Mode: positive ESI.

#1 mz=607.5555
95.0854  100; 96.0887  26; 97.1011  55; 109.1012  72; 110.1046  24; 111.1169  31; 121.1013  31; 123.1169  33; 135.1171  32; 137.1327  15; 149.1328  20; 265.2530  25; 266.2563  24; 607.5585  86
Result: Ion formula probably C39H73O4+. Retention 52.7 min.

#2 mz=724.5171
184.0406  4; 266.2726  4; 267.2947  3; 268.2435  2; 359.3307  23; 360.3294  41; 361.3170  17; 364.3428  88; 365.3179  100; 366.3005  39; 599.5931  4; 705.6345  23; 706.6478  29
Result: Ion formula probably C41H73NO7P+. The selected precursor is its M+2 isotope peak. Retention 53.1 min.

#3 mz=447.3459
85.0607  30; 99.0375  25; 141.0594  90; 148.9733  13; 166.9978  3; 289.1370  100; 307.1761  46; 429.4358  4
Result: Ion formula probably C28H47O4+. A better scan would help confirm this. Some main peaks are unassigned, so the spectrum may be mixed. Retention 53.5 min.

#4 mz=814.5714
120.9663  8; 146.9820  83 [C2H5NaO4P+]; 164.0086  8 [C2H8NNaO4P+]; 184.0735  15; 207.9985  9 [C3H8NNaO6P+]; 609.5243  21; 610.5281  3; 629.5493  8; 631.5063  100; 632.5110  13; 651.5344  5; 673.5168  11; 755.4987  70 [C43H73NaO7P+ (loss of C3H9N)]; 756.5035  10
Result: Likely the lipid PC O-38:6 (C46H82NO7P, [M+Na]+). Estimated probability 0.79. Retention 54.3 min.

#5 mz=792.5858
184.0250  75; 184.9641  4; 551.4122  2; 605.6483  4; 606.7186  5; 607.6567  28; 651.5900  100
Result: Ion formula probably C46H83NO7P+. Retention 54.1 min.

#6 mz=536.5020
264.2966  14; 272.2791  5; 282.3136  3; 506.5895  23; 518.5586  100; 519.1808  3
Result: Ion formula C34H66NO3+; adduct and structure open. A better scan would help confirm this. Some main peaks are unassigned, so the spectrum may be mixed. Retention 54.2 min.

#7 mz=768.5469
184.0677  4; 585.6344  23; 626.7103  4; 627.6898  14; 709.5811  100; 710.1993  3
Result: Ion formula probably C41H80NNaO8P+. A better scan would help confirm this. Retention 53.7 min.

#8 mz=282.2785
95.0855  8 [C7H11+]; 97.1011  12 [C7H13+]; 109.1012  7 [C8H13+]; 111.1170  8 [C8H15+]; 114.0915  9 [C6H12NO+]; 121.1014  6 [C9H13+]; 128.1072  8 [C7H14NO+]; 135.1171  11 [C10H15+]; 142.1230  6 [C8H16NO+]; 149.1328  9 [C11H17+]; 163.1485  6; 247.2426  33 [C18H31+ (loss of H2O + NH3)]; 265.2532  29 [C18H33O+ (loss of NH3)]; 282.2797  100 [C18H36NO+ precursor]
Result: Tentatively the lipid FA 18:1 amide (C18H35NO, [M+H]+). Estimated probability 0.61. Retention 54.3 min.

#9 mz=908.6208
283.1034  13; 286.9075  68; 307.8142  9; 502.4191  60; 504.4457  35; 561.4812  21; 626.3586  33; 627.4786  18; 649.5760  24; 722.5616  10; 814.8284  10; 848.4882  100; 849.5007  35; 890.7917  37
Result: Ion formula probably C47H91NO13P+. A better scan would help confirm this. Retention 53.4 min.

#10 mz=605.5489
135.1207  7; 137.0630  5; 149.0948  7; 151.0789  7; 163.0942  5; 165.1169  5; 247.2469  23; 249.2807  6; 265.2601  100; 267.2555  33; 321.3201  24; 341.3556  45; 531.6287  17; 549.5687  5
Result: Ion formula probably C39H73O4+. Some main peaks are unassigned, so the spectrum may be mixed. Retention 53.6 min.

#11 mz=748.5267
184.0304  21; 185.0562  4; 292.3207  3; 359.3161  28 [C21H43O4+]; 388.3462  4; 390.3006  100 [C24H40NO3+]; 390.9788  4; 607.6186  3; 623.5621  3; 624.6234  3; 730.6439  15
Result: Ion formula probably C43H75NO7P+. A better scan would help confirm this. Estimated probability 0.70. Retention 53.4 min.

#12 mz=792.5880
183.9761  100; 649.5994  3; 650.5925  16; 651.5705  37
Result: Likely the lipid PC 38:4 (C46H84NO8P, [M+H-H2O]+). A better scan would help confirm this. Estimated probability 0.74. Retention 53.1 min.

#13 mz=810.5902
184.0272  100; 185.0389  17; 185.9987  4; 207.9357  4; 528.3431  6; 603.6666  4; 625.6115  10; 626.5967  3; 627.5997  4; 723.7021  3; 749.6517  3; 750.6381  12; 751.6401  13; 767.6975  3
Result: Ion formula probably C46H83NO8P+. The selected precursor is its M+2 isotope peak. Retention 53.9 min.

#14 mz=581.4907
91.0540  15 [C7H7+]; 93.0697  27 [C7H9+]; 95.0854  56 [C7H11+]; 97.0648  24 [C6H9O+]; 97.1011  18 [C7H13+]; 107.0854  24 [C8H11+]; 109.1012  38 [C8H13+]; 119.0854  11 [C9H11+]; 121.1014  28 [C9H13+]; 123.1170  14 [C9H15+]; 131.0856  13 [C10H11+]; 135.1169  18 [C10H15+]; 279.2684  100 [C19H35O+]; 581.4923  42 [C39H65O3+ precursor]
Result: Ion formula probably C39H65O3+. Retention 53.2 min.

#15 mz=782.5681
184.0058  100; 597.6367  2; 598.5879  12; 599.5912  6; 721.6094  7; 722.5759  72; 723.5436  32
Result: Ion formula probably C44H81NO8P+. A better scan would help confirm this. Retention 53.3 min.

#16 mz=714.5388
146.9822  18 [C2H5NaO4P+]; 184.0737  6; 509.4933  37 [C33H65O3+]; 531.4754  11 [C33H64NaO3+]; 655.4683  100 [C35H69NaO7P+ (loss of C3H9N)]; 714.5421  28 [C38H78NNaO7P+ precursor]
Result: Likely the lipid PC O-30:0 (C38H78NO7P, [M+Na]+). Estimated probability 0.89. Retention 53.8 min.

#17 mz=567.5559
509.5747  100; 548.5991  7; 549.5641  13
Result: Reads as inorganic or metal-containing ion. Estimated probability 0.80. Retention 54.1 min.

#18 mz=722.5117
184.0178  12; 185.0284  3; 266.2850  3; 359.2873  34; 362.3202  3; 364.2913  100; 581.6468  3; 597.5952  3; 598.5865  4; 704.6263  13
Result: Ion formula C41H73NO7P+; adduct and structure open. A better scan would help confirm this. Retention 53.0 min.

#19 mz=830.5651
146.9821  51 [C2H5NaO4P+]; 184.0737  6; 339.2901  3; 515.2542  3; 625.5201  22; 647.5021  100; 771.4952  16 [C43H73NaO8P+ (loss of C3H9N)]; 830.5681  4 [C46H82NNaO8P+ precursor]
Result: C46H82NNaO8P+; most likely C46H82NO8P as [M+Na]+. No structure assigned. Estimated probability 0.78. Retention 53.0 min.

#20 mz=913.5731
264.9937  3; 282.9692  100; 629.4832  4; 631.6348  47 [C41H84NaO2+]; 653.5969  90 [C39H83NaO3P+]; 671.6542  9; 853.5770  7; 895.4445  3
Result: Tentatively the lipid PI 38:2 (C47H87O13P, [M+Na]+). A better scan would help confirm this. Estimated probability 0.69. Retention 53.9 min.

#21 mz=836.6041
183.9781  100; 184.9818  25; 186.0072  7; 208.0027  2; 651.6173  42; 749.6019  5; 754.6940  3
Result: Ion formula probably C48H85NO8P+. The selected precursor is its M+2 isotope peak. Retention 53.5 min.

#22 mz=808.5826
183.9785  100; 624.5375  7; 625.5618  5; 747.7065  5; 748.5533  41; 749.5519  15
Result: Ion formula probably C46H83NO8P+. This ion alone may not settle the call. Retention 53.7 min.

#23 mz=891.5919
469.2706  4; 583.4376  8; 607.5159  13 [C34H71O8+]; 631.6403  100 [C43H83O2+]; 708.8251  4; 709.7579  6; 724.8006  3; 806.6213  32; 809.7545  3; 831.7994  4; 832.4932  7; 833.6949  6; 873.0270  5; 873.8310  17
Result: Tentatively the lipid PI 38:2 (C47H87O13P, [M+H]+). A better scan would help confirm this. Estimated probability 0.67. Retention 53.5 min.

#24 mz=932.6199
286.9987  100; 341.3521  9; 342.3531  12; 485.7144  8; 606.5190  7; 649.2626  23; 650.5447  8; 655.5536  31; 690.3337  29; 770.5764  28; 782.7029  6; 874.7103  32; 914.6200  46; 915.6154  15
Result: Ion formula probably C49H91NO13P+. A better scan would help confirm this. Retention 52.6 min.

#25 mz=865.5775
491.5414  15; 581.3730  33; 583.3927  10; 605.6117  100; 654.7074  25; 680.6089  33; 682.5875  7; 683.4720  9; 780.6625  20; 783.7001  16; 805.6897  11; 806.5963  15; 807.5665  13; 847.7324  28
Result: Ion formula probably C45H86O13P+. This ion alone may not settle the call. Retention 52.7 min.

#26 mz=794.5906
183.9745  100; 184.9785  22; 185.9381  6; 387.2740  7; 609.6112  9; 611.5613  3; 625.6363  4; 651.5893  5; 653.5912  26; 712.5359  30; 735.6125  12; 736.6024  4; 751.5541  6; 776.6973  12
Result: Ion formula probably C42H85NO10P+. A better scan would help confirm this. Some main peaks are unassigned, so the spectrum may be mixed. Retention 53.5 min.

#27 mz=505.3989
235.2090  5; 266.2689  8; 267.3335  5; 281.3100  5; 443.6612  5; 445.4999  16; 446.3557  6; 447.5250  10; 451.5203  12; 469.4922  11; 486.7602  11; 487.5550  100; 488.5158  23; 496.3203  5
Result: Ion formula probably C30H53N2O4+. A better scan would help confirm this. Retention 53.4 min.

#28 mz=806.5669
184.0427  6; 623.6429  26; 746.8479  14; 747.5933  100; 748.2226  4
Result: Ion formula probably C46H81NO8P+. Retention 53.3 min.

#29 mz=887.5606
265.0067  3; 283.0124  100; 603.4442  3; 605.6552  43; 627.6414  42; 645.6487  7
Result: Likely the lipid PI 36:1 (C45H85O13P, [M+Na]+). A better scan would help confirm this. Estimated probability 0.70. Retention 52.8 min.

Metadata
Source: Homo sapiens
Instrument: LTQ Orbitrap Velos
Sample metadata: treatment: MERS-CoV delta35 mutant infection; material: Calu-3 2B4 cells; method: lipidomics, positive mode; time: 24 hours
Data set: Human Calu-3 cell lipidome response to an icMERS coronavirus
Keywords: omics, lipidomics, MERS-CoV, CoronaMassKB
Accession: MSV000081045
